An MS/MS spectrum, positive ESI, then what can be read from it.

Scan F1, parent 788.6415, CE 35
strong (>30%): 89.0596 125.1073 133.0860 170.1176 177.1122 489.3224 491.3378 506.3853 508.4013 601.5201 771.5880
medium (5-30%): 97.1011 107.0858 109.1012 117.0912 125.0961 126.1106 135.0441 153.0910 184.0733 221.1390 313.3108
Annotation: Ion formula probably C48H86NO7+. This ion alone may not settle the call. The spectrum may be mixed. Observed at 480 s.
Assigned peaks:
  97.1011: C7H13+
  107.0858: C8H11+
  109.1012: C8H13+
  117.0912: C6H13O2+
  125.0961: C8H13O+
  135.0441: C8H7O2+
  153.0910: C9H13O2+
  170.1176: C9H16NO2+
  184.0733: C9H12O4+•
  313.3108: C20H41O2+
  489.3224: C29H45O6+
  491.3378: C29H47O6+
  506.3853: C30H52NO5+
  508.4013: C30H54NO5+
  601.5201: C39H69O4+ (C9H17NO3 lost)

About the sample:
Organism: Homo sapiens
Acquired on: Obitrap ID-X Tribrid
Method: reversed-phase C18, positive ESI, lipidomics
Material: tibial bone
Time: 2-10 days (fresh, pre-placement)
Decomposition stage: Fresh
Clinical group: deceased body donor
Project: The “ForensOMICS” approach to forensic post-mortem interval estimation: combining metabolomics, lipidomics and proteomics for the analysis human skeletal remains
